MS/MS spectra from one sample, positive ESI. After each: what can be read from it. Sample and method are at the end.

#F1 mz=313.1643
69.070 28 C5H9+
147.080 40 C10H11O+
159.082 38 C11H11O+
171.082 45 C12H11O+
173.100 23
175.075 55
177.054 23
177.091 100 C11H13O2+
185.097 48 C13H13O+
187.073 38
187.111 25 C13H15O+
199.109 31 C14H15O+
205.085 24
211.112 57 C15H15O+
213.131 27
229.120 26 C15H17O2+ loss of CH8O4
241.118 26
297.185 58
Annotation?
Tentative composition C16H25O6+. The call may need more than this one scan. Estimated probability 0.63. RT 9.1 min.

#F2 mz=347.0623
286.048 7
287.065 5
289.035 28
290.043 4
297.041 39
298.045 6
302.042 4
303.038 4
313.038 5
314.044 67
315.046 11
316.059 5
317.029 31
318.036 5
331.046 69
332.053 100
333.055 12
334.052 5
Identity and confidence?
Reads as metal adduct ion. This scan alone may not settle the call. Estimated probability 0.56. RT 8.8 min.

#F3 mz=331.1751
95.085 14 C7H11+
107.087 35 C8H11+
108.093 21
109.102 15 C8H13+
147.083 15
159.082 31 C11H11O+
161.095 13 C11H13O+
171.081 23 C12H11O+
177.090 15 C11H13O2+
187.074 29
205.086 20
207.101 16
227.142 25
231.102 100 C14H15O3+
232.105 26
245.123 24
257.105 12 C12H17O6+ loss of C4H10O
315.201 15
What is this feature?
Tentative composition C16H27O7+. This scan alone may not settle the call. Estimated probability 0.82. RT 12.1 min.

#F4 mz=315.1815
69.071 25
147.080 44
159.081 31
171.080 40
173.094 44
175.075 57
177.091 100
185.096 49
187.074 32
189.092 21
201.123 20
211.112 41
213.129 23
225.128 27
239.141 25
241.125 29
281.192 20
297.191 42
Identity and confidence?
Probably not a sample metabolite as such: calcium adduct ion, CaC14H31N2OS+. Estimated probability 0.60. RT 9.0 min.

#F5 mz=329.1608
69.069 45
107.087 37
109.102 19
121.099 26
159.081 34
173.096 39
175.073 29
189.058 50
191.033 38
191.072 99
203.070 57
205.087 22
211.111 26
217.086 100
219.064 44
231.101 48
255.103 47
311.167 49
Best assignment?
Reads as metal adduct ion. Estimated probability 0.50. RT 9.5 min.

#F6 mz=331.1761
69.071 11 C5H9+
93.070 11 C7H9+
95.085 14 C7H11+
107.086 25 C8H11+
108.094 14
109.102 13 C8H13+
159.079 37 C11H11O+
171.083 10
187.074 16
203.072 10
203.106 11 C13H15O2+
205.092 13
207.105 16
227.144 31
231.101 100 C14H15O3+
232.104 24
245.115 11 C15H17O3+ loss of CH10O4
315.192 10
What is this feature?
Tentative composition C16H27O7+. This scan alone may not settle the call. Estimated probability 0.78. RT 12.1 min.

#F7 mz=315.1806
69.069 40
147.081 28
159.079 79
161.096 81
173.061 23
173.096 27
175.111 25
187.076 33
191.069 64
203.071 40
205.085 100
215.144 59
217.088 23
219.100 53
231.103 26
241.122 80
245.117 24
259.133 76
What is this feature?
Probably not a sample metabolite as such: calcium adduct ion, CaC13H32O4Na+. Estimated probability 0.65. RT 12.7 min.

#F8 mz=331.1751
95.085 15 C7H11+
107.084 37 C8H11+
108.090 15
109.102 17 C8H13+
159.084 22
171.076 15
175.076 12 C11H11O2+
185.095 11 C13H13O+
187.075 16
203.107 12 C13H15O2+
205.085 16
207.097 20
227.144 17
231.101 100 C14H15O3+
232.104 23
245.118 13 C15H17O3+ loss of CH10O4
257.112 11
315.187 11
What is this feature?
Tentative composition C16H27O7+. This scan alone may not settle the call. Estimated probability 0.81. RT 12.1 min.

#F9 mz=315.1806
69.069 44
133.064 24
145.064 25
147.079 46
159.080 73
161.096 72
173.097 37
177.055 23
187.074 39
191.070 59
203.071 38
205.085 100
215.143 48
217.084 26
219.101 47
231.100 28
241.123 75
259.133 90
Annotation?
Probably not a sample metabolite as such: calcium adduct ion, CaC13H32O4Na+. Estimated probability 0.65. RT 12.7 min.

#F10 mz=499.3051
85.065 41 C5H9O+
95.085 43
109.099 29
153.127 34 C10H17O+
161.094 73
173.099 37
175.111 31 C12H15O+
229.154 41 C14H22NaO+
241.157 82
253.156 53
255.172 31
347.190 38
373.218 100
399.225 36
415.274 33
471.319 37
481.299 88
482.316 83
Which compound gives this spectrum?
Tentative composition C28H44NaO6+. The call may need more than this one scan. Estimated probability 0.52. RT 13.0 min.

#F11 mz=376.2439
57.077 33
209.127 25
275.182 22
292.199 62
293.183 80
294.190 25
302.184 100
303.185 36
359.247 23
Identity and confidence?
Tentative composition C22H34NO4+. This scan alone may not settle the call. RT 12.8 min.

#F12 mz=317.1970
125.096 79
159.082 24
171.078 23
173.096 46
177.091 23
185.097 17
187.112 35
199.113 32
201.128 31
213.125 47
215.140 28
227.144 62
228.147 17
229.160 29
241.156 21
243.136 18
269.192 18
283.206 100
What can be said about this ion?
Probably not a sample metabolite as such: calcium adduct ion, CaC15H33O4+. Estimated probability 0.55. RT 13.1 min.

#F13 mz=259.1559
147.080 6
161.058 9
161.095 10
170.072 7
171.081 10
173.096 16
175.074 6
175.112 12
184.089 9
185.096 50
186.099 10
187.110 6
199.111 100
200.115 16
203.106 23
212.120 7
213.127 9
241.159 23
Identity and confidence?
Probably not a sample metabolite as such: calcium adduct ion, CaC12H27O3+. Estimated probability 0.52. RT 13.0 min.

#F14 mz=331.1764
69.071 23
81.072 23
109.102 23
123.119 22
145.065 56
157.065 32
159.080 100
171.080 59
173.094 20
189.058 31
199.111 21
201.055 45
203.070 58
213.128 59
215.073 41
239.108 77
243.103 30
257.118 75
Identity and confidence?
Probably not a sample metabolite as such: calcium adduct ion, CaC15H31O5+. Estimated probability 0.57. RT 9.1 min.

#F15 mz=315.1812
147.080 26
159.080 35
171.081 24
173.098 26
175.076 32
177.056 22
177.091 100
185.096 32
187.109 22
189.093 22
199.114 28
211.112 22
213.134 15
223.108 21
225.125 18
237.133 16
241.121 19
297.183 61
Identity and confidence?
Probably not a sample metabolite as such: calcium adduct ion, CaC14H31N2OS+. Estimated probability 0.60. RT 9.0 min.

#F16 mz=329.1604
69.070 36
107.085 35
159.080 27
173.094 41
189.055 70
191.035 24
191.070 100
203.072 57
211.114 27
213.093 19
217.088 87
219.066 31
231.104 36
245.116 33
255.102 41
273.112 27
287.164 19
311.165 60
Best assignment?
Reads as metal adduct ion. Estimated probability 0.50. RT 9.6 min.

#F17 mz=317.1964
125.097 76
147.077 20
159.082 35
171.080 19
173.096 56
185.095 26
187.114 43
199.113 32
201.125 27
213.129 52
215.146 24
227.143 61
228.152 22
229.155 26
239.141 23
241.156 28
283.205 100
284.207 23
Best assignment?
Probably not a sample metabolite as such: calcium adduct ion, CaC15H33O4+. Estimated probability 0.55. RT 13.1 min.

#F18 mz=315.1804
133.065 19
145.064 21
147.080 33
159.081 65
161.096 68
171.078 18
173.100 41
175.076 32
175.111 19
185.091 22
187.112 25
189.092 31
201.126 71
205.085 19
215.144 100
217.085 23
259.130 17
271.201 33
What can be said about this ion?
Probably not a sample metabolite as such: calcium adduct ion, CaC15H31O4+. Estimated probability 0.55. RT 10.6 min.

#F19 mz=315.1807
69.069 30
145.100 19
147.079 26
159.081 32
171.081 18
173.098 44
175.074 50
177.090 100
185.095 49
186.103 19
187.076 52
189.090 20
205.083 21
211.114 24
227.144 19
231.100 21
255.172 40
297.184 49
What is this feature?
Probably not a sample metabolite as such: calcium adduct ion, CaC14H31N2OS+. Estimated probability 0.60. RT 12.5 min.

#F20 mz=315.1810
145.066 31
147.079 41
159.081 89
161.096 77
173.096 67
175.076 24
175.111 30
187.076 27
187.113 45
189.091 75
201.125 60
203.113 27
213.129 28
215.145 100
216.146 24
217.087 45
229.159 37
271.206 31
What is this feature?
Probably not a sample metabolite as such: calcium adduct ion, CaC15H31O4+. Estimated probability 0.55. RT 10.6 min.

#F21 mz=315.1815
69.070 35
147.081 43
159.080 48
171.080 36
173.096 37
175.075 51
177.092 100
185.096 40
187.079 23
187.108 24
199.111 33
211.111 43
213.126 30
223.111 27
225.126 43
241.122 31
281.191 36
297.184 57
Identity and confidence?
Probably not a sample metabolite as such: calcium adduct ion, CaC14H31N2OS+. Estimated probability 0.60. RT 9.0 min.

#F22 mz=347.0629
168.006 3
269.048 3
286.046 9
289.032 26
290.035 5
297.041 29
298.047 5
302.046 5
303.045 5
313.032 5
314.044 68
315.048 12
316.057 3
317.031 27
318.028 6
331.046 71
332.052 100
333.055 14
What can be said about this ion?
Reads as metal adduct ion. This scan alone may not settle the call. Estimated probability 0.67. RT 8.8 min.

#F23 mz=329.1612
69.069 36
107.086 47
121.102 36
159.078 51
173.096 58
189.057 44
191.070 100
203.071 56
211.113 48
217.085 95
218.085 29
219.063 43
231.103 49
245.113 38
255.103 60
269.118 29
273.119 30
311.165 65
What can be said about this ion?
Reads as metal adduct ion. Estimated probability 0.50. RT 9.6 min.

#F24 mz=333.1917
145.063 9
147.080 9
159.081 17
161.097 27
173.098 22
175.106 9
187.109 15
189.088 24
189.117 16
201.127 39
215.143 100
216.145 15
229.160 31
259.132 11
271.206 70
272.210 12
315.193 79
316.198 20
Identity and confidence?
Probably not a sample metabolite as such: calcium adduct ion, CaC14H30N4ONa+. Estimated probability 0.56. RT 10.6 min.

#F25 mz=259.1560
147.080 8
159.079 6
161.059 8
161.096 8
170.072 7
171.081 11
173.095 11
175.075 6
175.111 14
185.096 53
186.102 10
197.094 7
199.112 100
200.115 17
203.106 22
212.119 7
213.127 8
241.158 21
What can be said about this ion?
Probably not a sample metabolite as such: calcium adduct ion, CaC12H27O3+. Estimated probability 0.52. RT 13.0 min.

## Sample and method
Organism or sample type: Eremophila neglecta
Mass spectrometer: micrOTOF-Q II
Preparation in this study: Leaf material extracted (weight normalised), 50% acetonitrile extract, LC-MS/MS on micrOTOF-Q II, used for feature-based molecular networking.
Run details: material: leaf extract; setting: eremean; phylogenetic clade: h
Dataset: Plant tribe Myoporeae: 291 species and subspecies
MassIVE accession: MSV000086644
